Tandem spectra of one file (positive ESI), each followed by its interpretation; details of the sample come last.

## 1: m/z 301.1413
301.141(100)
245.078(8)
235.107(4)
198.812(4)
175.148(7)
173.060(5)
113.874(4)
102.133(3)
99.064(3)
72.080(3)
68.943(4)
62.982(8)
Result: C16H22NaO4+; most likely C16H22O4 as [M+Na]+. No structure assigned. Observed at 615 s.

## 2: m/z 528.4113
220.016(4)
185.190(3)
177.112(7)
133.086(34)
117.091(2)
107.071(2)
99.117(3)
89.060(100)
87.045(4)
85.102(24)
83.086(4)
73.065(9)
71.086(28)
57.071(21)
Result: [M+NH4]+ of C26H54O9; probably CCCCCCCCCCOCCOCCOCCOCCOCCOCCOCCOCCO or a near isomer. Observed at 595 s.
Ranked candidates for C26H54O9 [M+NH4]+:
CCCCCCCCCCOCCOCCOCCOCCOCCOCCOCCOCCO: 71%
other: 29%
Peak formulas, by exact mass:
m/z 57.071 C4H9+
m/z 71.086 C5H11+
m/z 73.065 C4H9O+
m/z 83.086 C6H11+
m/z 85.102 C6H13+
m/z 89.060 C4H9O2+
m/z 133.086 C6H13O3+
m/z 177.112 C8H17O4+

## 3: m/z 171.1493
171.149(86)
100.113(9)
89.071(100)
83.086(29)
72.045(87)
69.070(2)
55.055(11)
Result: C9H19N2O+; most likely C9H18N2O as [M+H]+. No structure assigned. Observed at 611 s.
Ranked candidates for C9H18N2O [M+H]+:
3-Cyclohexyl-1,1-dimethylurea, CN(C)C(=O)NC1CCCCC1: 15%
other: 85%
Peak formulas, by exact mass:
m/z 55.055 C4H7+ (loss of C5H12N2O)
m/z 72.045 C3H6NO+ (loss of C6H13N)
m/z 83.086 C6H11+ (loss of C3H8N2O)
m/z 89.071 C3H9N2O+ (loss of C6H10)
m/z 100.113 C6H14N+ (loss of C3H5NO)
m/z 171.149 C9H19N2O+ precursor

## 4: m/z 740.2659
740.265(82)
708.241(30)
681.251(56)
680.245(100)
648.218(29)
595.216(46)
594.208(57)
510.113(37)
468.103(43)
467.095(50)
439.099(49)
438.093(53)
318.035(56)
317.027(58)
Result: Precursor loses CH4O to 708.241, C2H4O2 to 680.245, C6H10O4 to 594.208. Formula: undetermined. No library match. Observed at 598 s.

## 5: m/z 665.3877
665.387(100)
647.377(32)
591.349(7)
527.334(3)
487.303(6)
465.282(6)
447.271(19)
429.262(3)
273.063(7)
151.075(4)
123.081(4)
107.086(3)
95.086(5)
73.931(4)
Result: Tentatively 3-O-Demethylmonensin B, CC1CC(C)C(O)(CO)OC1C1CC(C)C(C2(C)CCC(C3(C)CCC4(CC(O)C(C)C(C(C)C(O)C(C)C(=O)O)O4)O3)O2)O1 or a related isomer (C34H58O11, [M+Na]+). Likely class: Fatty Acyls. Observed at 607 s.
Ranked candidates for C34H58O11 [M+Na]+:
3-O-Demethylmonensin B, CC1CC(C)C(O)(CO)OC1C1CC(C)C(C2(C)CCC(C3(C)CCC4(CC(O)C(C)C(C(C)C(O)C(C)C(=O)O)O4)O3)O2)O1: 27%
other: 73%
Peak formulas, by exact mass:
m/z 95.086 C7H11+
m/z 107.086 C8H11+
m/z 123.081 C8H11O+
m/z 151.075 C9H11O2+
m/z 429.262 C24H38NaO5+
m/z 447.271 C24H40NaO6+
m/z 465.282 C24H42NaO7+
m/z 487.303 C27H44NaO6+ (loss of C7H14O5)
m/z 527.334 C30H48NaO6+ (loss of C4H10O5)
m/z 647.377 C34H56NaO10+ (loss of H2O)
m/z 665.387 C34H58NaO11+ precursor

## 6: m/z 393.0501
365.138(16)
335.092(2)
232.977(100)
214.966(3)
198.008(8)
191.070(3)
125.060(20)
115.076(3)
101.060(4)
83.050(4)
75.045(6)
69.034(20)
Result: C16H19Cl2O7+; most likely C16H18Cl2O7 as [M+H]+. No structure assigned. Observed at 588 s.
Ranked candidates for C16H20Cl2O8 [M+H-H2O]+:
CCc1c(Cl)c(O)c(Cl)c(O)c1C(=O)OC1C(C)OC(O)C(OC)C1O: 9%
CCc1c(Cl)c(O)c(Cl)c(O)c1C(=O)OC1C(O)C(C)OC(O)C1OC: 5%
other: 86%
Peak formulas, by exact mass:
m/z 69.034 C4H5O+
m/z 75.045 C3H7O2+
m/z 101.060 C5H9O2+
m/z 125.060 C7H9O2+
m/z 232.977 C9H7Cl2O3+ (loss of C7H12O4)

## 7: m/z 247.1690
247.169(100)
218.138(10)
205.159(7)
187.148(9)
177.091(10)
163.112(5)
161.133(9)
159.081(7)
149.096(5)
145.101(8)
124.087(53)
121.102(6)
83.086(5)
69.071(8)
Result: The ion is C16H23O2+. Observed at 594 s.
Peak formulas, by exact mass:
m/z 69.071 C5H9+ (loss of C11H14O2)
m/z 83.086 C6H11+ (loss of C10H12O2)
m/z 121.102 C9H13+ (loss of C7H10O2)
m/z 145.101 C11H13+ (loss of C5H10O2)
m/z 149.096 C10H13O+ (loss of C6H10O)
m/z 159.081 C11H11O+ (loss of C5H12O)
m/z 161.133 C12H17+ (loss of C4H6O2)
m/z 163.112 C11H15O+ (loss of C5H8O)
m/z 177.091 C11H13O2+ (loss of C5H10)
m/z 187.148 C14H19+ (loss of C2H4O2)
m/z 205.159 C14H21O+ (loss of C2H2O)
m/z 247.169 C16H23O2+ precursor

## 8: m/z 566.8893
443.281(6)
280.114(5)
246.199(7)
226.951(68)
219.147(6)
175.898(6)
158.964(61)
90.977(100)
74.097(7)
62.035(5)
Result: Reads as inorganic or metal-containing ion. Observed at 605 s.

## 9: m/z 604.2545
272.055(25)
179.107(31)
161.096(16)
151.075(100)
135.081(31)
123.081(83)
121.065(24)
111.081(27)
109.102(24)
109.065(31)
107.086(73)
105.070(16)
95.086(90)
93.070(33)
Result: Ion formula probably C34H38NO9+. Observed at 600 s.
Ranked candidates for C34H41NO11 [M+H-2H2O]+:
Demethyl-desacetyl-rifamycin S, CC1=CC=CC(C)C(O)C(C)C(O)C(C)C(O)C(C)C(O)C=COC2(C)Oc3c(C)c(O)c4c(c3C2=O)C(=O)C=C(NC1=O)C4=O: 10%
other: 90%
Peak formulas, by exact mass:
m/z 93.070 C7H9+
m/z 95.086 C7H11+
m/z 105.070 C8H9+
m/z 107.086 C8H11+
m/z 109.065 C7H9O+
m/z 109.102 C8H13+
m/z 111.081 C7H11O+
m/z 121.065 C8H9O+
m/z 123.081 C8H11O+
m/z 135.081 C9H11O+
m/z 151.075 C9H11O2+
m/z 161.096 C11H13O+
m/z 179.107 C11H15O2+
m/z 272.055 C14H10NO5+

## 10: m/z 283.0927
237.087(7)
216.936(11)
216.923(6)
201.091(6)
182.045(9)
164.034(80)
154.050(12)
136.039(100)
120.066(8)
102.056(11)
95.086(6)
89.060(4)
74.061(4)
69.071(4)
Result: Tentatively N-(3-formamido-2-hydroxybenzoyl)-l-threonine, CC(O)C(NC(=O)c1cccc(NC=O)c1O)C(=O)O or a related isomer (C12H14N2O6, [M+H]+). Observed at 595 s.
Ranked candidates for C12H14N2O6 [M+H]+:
N-(3-formamido-2-hydroxybenzoyl)-l-threonine, CC(O)C(NC(=O)c1cccc(NC=O)c1O)C(=O)O: 29%
COC(=O)C(CO)NC(=O)c1cccc(NC=O)c1O: 5%
CC(OC(=O)c1cccc(NC=O)c1O)C(N)C(=O)O (in silico): 4%
other: 62%
Peak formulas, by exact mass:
m/z 69.071 C5H9+
m/z 74.061 C3H8NO+
m/z 89.060 C4H9O2+ (loss of C8H6N2O4)
m/z 95.086 C7H11+ (loss of C5H4N2O6)
m/z 102.056 C4H8NO2+ (loss of C8H7NO4)
m/z 120.066 C4H10NO3+ (loss of C8H5NO3)
m/z 136.039 C7H6NO2+ (loss of C5H9NO4)
m/z 154.050 C7H8NO3+ (loss of C5H7NO3)
m/z 164.034 C8H6NO3+ (loss of C4H9NO3)
m/z 182.045 C8H8NO4+ (loss of C4H7NO2)
m/z 237.087 C11H13N2O4+ (loss of CH2O2)

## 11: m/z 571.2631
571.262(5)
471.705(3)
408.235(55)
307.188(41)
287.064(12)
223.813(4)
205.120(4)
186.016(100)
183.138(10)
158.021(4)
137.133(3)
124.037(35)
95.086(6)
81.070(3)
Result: [M+Na]+ of C28H40N2O9; best candidate, uncertain: Antimycin A, CCCCCCC1C(=O)OC(C)C(NC(=O)c2cccc(NC=O)c2O)C(=O)OC(C)C1OC(=O)CC(C)C. Observed at 601 s.
Ranked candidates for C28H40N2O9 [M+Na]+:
Antimycin A, CCCCCCC1C(=O)OC(C)C(NC(=O)c2cccc(NC=O)c2O)C(=O)OC(C)C1OC(=O)CC(C)C: 65%
Antimycin A1a, CCCCCCC1C(=O)OC(C)C(NC(=O)c2cccc(NC=O)c2O)C(=O)OC(C)C1OC(=O)C(C)CC: 14%
CCCCCCC1C(=O)OC(C)C(NC(=O)c2cccc(NC=O)c2O)C(=O)OC(C)C1C(C)(CC)C(=O)O: 3%
other: 18%
Peak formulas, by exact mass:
m/z 95.086 C7H11+
m/z 124.037 C4H7NNaO2+
m/z 158.021 C7H5NNaO2+
m/z 183.138 C11H19O2+
m/z 186.016 C8H5NNaO3+
m/z 205.120 C11H18NaO2+
m/z 287.064 C12H12N2NaO5+
m/z 307.188 C16H28NaO4+
m/z 408.235 C20H35NNaO6+ (loss of C8H5NO3)
m/z 571.262 C28H40N2NaO9+ precursor

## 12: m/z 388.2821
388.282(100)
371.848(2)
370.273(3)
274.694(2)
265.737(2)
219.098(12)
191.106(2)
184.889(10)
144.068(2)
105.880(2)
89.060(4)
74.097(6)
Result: Low-mass fragments fit 89.060 C4H9O2+, 74.097 C4H12N+. Formula: undetermined. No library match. Observed at 603 s.

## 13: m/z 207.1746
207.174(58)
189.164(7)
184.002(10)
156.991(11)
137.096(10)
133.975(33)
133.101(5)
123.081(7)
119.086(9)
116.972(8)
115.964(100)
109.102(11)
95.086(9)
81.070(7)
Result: C14H23O+; most likely C14H22O as [M+H]+. No structure assigned. Much of the strong signal is not assigned to this ion. Observed at 607 s.

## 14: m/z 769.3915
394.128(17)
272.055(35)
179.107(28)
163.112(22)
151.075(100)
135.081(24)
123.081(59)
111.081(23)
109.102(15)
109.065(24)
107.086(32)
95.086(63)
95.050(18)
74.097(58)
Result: Tentatively CCCNCc1c2c(O)c3c(O)c(C)c4c(c3c1O)C(=O)C(C)(OC=CC(OC)C(C)C(OC(C)=O)C(C)C(O)C(C)C(O)C(C)C=CC=C(C)C(=O)N2)O4 or a related isomer (C41H56N2O12, [M+H]+). Observed at 596 s.
Ranked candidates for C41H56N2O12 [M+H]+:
CCN(CC)C(=O)COc1cc2c(O)c3c(O)c(C)c4c(c13)C(=O)C(C)(OC=CC(OC)C(C)C(O)C(C)C(O)C(C)C(O)C(C)C=CC=C(C)C(=O)N2)O4: 29%
CCCNCc1c2c(O)c3c(O)c(C)c4c(c3c1O)C(=O)C(C)(OC=CC(OC)C(C)C(OC(C)=O)C(C)C(O)C(C)C(O)C(C)C=CC=C(C)C(=O)N2)O4: 7%
other: 64%
Peak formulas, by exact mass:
m/z 74.097 C4H12N+
m/z 95.050 C6H7O+
m/z 95.086 C7H11+
m/z 107.086 C8H11+
m/z 109.065 C7H9O+
m/z 109.102 C8H13+
m/z 111.081 C7H11O+
m/z 123.081 C8H11O+
m/z 135.081 C9H11O+
m/z 151.075 C9H11O2+
m/z 163.112 C11H15O+
m/z 179.107 C11H15O2+
m/z 272.055 C14H10NO5+
m/z 394.128 C22H20NO6+

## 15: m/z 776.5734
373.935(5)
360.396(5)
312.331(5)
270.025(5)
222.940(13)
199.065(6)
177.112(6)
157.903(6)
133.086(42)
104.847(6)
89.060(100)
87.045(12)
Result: Ion formula probably C38H82NO14+. Observed at 617 s.
Ranked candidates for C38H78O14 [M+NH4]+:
CCCCCCCCCCCCOCCOCCOCCOCCOCCOCCOCCOCCOCCOCCOCCOCCOCCO: 46%
other: 54%
Peak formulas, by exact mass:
m/z 87.045 C4H7O2+
m/z 89.060 C4H9O2+
m/z 133.086 C6H13O3+
m/z 177.112 C8H17O4+

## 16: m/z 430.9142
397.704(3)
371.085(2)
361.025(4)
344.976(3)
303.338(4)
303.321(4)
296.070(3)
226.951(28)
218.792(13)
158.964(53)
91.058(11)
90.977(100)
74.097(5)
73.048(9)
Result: Reads as salt cluster ion (C6H6O12Na7+). Observed at 598 s.

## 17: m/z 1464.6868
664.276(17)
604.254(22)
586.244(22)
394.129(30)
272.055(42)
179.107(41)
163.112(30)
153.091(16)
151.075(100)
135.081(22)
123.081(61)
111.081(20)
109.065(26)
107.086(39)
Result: Low-mass fragments fit 163.112 C11H15O+, 135.081 C9H11O+, 123.081 C8H11O+, 111.081 C7H11O+, 109.065 C7H9O+, 107.086 C8H11+. Formula: undetermined. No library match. Observed at 599 s.

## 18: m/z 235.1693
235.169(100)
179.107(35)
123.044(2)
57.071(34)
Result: [M+H]+ of C15H22O2; best candidate, uncertain: 3,5-Ditert-butyl-4-hydroxybenzaldehyde, CC(C)(C)c1cc(C=O)cc(C(C)(C)C)c1O. Observed at 598 s.
Ranked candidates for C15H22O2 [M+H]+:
3,5-Ditert-butyl-4-hydroxybenzaldehyde, CC(C)(C)c1cc(C=O)cc(C(C)(C)C)c1O: 59%
3,5-Di-tert-butylsalicylaldehyde, CC(C)(C)c1cc(C=O)c(O)c(C(C)(C)C)c1: 6%
other: 35%
Peak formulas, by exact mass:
m/z 57.071 C4H9+ (loss of C11H14O2)
m/z 123.044 C7H7O2+ (loss of C8H16)
m/z 179.107 C11H15O2+ (loss of C4H8)
m/z 235.169 C15H23O2+ precursor

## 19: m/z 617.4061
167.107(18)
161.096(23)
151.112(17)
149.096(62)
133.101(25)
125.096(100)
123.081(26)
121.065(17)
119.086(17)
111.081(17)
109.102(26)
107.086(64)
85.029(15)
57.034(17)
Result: Ion formula probably C36H57O8+. Observed at 616 s.
Peak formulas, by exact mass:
m/z 57.034 C3H5O+
m/z 85.029 C4H5O2+
m/z 107.086 C8H11+
m/z 109.102 C8H13+
m/z 111.081 C7H11O+
m/z 119.086 C9H11+
m/z 121.065 C8H9O+
m/z 123.081 C8H11O+
m/z 125.096 C8H13O+
m/z 133.101 C10H13+
m/z 149.096 C10H13O+
m/z 151.112 C10H15O+
m/z 161.096 C11H13O+
m/z 167.107 C10H15O2+

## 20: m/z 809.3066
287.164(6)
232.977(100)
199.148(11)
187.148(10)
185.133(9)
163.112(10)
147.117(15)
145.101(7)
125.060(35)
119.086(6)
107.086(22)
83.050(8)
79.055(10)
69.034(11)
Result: Tentatively CCc1c(Cl)c(O)c(Cl)c(O)c1C(=O)OC1C(C)OC(OCC2=CC=CCC(O)C(C)=CC(CC)C=C(C)C=C(C)C3CC(OC2=O)C(C)O3)C(OC)C1O or a related isomer (C41H54Cl2O12, [M+H]+). Observed at 588 s.
Ranked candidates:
CCc1c(Cl)c(O)c(Cl)c(O)c1C(=O)OC1C(C)OC(OCC2=CC=CCC(O)C(C)=CC(CC)C(O)C(C)=CC(C)=CCC(C(C)O)OC2=O)C(OC)C1O as [M+H-H2O]+: 30%
CCc1c(Cl)c(O)c(Cl)c(O)c1C(=O)OC1C(C)OC(OCC2=CC=CCC(O)C(C)=CC(CC)C=C(C)C=C(C)C3CC(OC2=O)C(C)O3)C(OC)C1O as [M+H]+: 10%
other: 60%
Peak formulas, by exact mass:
m/z 69.034 C4H5O+
m/z 79.055 C6H7+
m/z 83.050 C5H7O+
m/z 107.086 C8H11+
m/z 119.086 C9H11+
m/z 125.060 C7H9O2+
m/z 145.101 C11H13+
m/z 147.117 C11H15+
m/z 163.112 C11H15O+
m/z 185.133 C14H17+
m/z 187.148 C14H19+
m/z 199.148 C15H19+
m/z 232.977 C9H7Cl2O3+
m/z 287.164 C18H23O3+

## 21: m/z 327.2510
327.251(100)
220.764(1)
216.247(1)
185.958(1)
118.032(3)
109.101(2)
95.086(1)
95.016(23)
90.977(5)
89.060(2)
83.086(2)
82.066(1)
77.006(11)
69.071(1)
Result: Low-mass fragments fit 109.101 C8H13+, 95.086 C7H11+, 89.060 C4H9O2+, 83.086 C6H11+. Formula: undetermined. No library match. Observed at 615 s.

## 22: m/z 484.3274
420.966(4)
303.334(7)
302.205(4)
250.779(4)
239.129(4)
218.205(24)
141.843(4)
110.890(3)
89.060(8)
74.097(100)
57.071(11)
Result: Low-mass fragments fit 89.060 C4H9O2+, 74.097 C4H12N+. Ranked ion formulas (unconfirmed): C26H46NO7+ 0.45. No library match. Observed at 586 s.

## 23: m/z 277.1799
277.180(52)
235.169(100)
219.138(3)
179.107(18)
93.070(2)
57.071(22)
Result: Tentatively (2,6-ditert-butyl-4-formylphenyl) acetate, CC(=O)Oc1c(C(C)(C)C)cc(C=O)cc1C(C)(C)C or a related isomer (C17H24O3, [M+H]+). Observed at 606 s.
Ranked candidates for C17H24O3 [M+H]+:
(2,6-ditert-butyl-4-formylphenyl) acetate, CC(=O)Oc1c(C(C)(C)C)cc(C=O)cc1C(C)(C)C: 35%
(2,4-ditert-butyl-6-formylphenyl) acetate, CC(=O)Oc1c(C=O)cc(C(C)(C)C)cc1C(C)(C)C: 5%
(3,6-ditert-butyl-2-formylphenyl) acetate, CC(=O)Oc1c(C(C)(C)C)ccc(C(C)(C)C)c1C=O: 3%
CC(=O)OC=C1C=C(C(C)(C)C)C(=O)C(C(C)(C)C)=C1: 3%
other: 54%
Peak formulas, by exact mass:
m/z 57.071 C4H9+
m/z 179.107 C11H15O2+ (loss of C6H10O)
m/z 235.169 C15H23O2+ (loss of C2H2O)
m/z 277.180 C17H25O3+ precursor

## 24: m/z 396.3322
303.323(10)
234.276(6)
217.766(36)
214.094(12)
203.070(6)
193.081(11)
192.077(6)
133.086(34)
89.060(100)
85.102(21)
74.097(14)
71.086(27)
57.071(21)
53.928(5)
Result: C20H46NO6+; most likely C20H42O6 as [M+NH4]+. No structure assigned. Observed at 597 s.
Ranked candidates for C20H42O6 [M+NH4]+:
2-[2-[2-[2-(2-decoxyethoxy)ethoxy]ethoxy]ethoxy]ethanol, CCCCCCCCCCOCCOCCOCCOCCOCCO: 14%
CCCCCCCCC(C)OCCOCCOCCOCCOCCO: 13%
CCCCCCC(C)CCOCCOCCOCCOCCOCCO: 4%
CCCCCCCC(CC)OCCOCCOCCOCCOCCO: 3%
other: 66%
Peak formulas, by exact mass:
m/z 57.071 C4H9+
m/z 71.086 C5H11+
m/z 85.102 C6H13+
m/z 89.060 C4H9O2+
m/z 133.086 C6H13O3+

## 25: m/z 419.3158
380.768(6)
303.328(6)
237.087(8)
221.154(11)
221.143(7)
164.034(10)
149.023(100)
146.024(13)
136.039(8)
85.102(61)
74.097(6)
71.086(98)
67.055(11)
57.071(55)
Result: C26H43O4+; most likely C26H42O4 as [M+H]+. No structure assigned. Observed at 609 s.
Ranked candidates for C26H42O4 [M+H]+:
Diisononyl phthalate, CC(C)CCCCCCOC(=O)c1ccccc1C(=O)OCCCCCCC(C)C: 30%
Bis(3,5,5-trimethylhexyl) phthalate, CC(CCOC(=O)c1ccccc1C(=O)OCCC(C)CC(C)(C)C)CC(C)(C)C: 5%
bis(2,4-dimethylheptyl) benzene-1,2-dicarboxylate, CCCC(C)CC(C)COC(=O)c1ccccc1C(=O)OCC(C)CC(C)CCC: 3%
other: 62%
Peak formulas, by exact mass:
m/z 57.071 C4H9+
m/z 67.055 C5H7+
m/z 71.086 C5H11+
m/z 85.102 C6H13+
m/z 149.023 C8H5O3+
m/z 221.154 C14H21O2+ (loss of C12H22O2)

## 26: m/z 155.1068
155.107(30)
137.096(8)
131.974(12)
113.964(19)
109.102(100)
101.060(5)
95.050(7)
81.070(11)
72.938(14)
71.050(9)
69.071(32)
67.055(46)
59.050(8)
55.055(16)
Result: C9H15O2+; most likely C9H14O2 as [M+H]+. No structure assigned. Observed at 596 s.
Peak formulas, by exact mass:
m/z 55.055 C4H7+ (loss of C5H8O2)
m/z 59.050 C3H7O+ (loss of C6H8O)
m/z 67.055 C5H7+ (loss of C4H8O2)
m/z 69.071 C5H9+ (loss of C4H6O2)
m/z 71.050 C4H7O+ (loss of C5H8O)
m/z 81.070 C6H9+ (loss of C3H6O2)
m/z 95.050 C6H7O+ (loss of C3H8O)
m/z 101.060 C5H9O2+ (loss of C4H6)
m/z 109.102 C8H13+ (loss of CH2O2)
m/z 137.096 C9H13O+ (loss of H2O)
m/z 155.107 C9H15O2+ precursor

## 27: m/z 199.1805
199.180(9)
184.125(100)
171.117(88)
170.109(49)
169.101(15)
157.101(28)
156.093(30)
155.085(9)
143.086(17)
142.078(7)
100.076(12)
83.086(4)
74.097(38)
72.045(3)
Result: Ion formula probably C11H23N2O+. Observed at 587 s.

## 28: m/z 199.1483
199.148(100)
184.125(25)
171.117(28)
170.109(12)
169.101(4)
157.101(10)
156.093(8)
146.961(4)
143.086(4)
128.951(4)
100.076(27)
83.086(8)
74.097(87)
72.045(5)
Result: Ion formula probably C15H19+. Observed at 589 s.

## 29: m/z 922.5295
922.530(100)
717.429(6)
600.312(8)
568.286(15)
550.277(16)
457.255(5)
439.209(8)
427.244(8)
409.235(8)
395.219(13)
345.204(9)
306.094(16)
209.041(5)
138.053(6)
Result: [M+Na]+ of C50H77NO13; best candidate, uncertain: COC1CC2CCC(C)C(O)(O2)C(=O)C(=O)N2CCCC2C(=O)OC(C(C)CC2CCC(O)C(OC)C2)CC(=O)C(C)C=C(C)C(O)C(OC)C(=O)C(C)CC(C)C=CC=CC=C1C. Observed at 608 s.
Ranked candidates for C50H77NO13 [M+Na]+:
COC1CC2CCC(C)C(O)(O2)C(=O)C(=O)N2CCCC2C(=O)OC(C(C)CC2CCC(O)C(OC)C2)CC(=O)C(C)C=C(C)C(O)C(OC)C(=O)C(C)CC(C)C=CC=CC=C1C: 58%
COC1CC(CC(C)C2CC(=O)C(C)C=C(C)C(O)C(OC)C(=O)C(C)CC(C)C=CC=CC=C(C)C(O)CC3CCC(C)C(O)(O3)C(=O)C(=O)N3CCCCC3C(=O)O2)CCC1O: 6%
other: 36%
Peak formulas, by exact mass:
m/z 138.053 C5H9NNaO2+
m/z 209.041 C8H10NaO5+
m/z 306.094 C13H17NNaO6+
m/z 345.204 C19H30NaO4+
m/z 395.219 C23H32NaO4+
m/z 409.235 C24H34NaO4+
m/z 427.244 C33H31+
m/z 439.209 C24H32NaO6+
m/z 457.255 C34H33O+
m/z 550.277 C30H41NNaO7+
m/z 568.286 C27H45NaO11+•
m/z 600.312 C28H49NaO12+•
m/z 922.530 C50H77NNaO13+ precursor

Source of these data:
Mass spectrometer: Q Exactive HF
Preparation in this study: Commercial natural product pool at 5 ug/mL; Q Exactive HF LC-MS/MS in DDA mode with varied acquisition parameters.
Material: commercial natural products pool
Dose: 5 ug/mL
Method: DDA, MS2 resolution 30K
Project: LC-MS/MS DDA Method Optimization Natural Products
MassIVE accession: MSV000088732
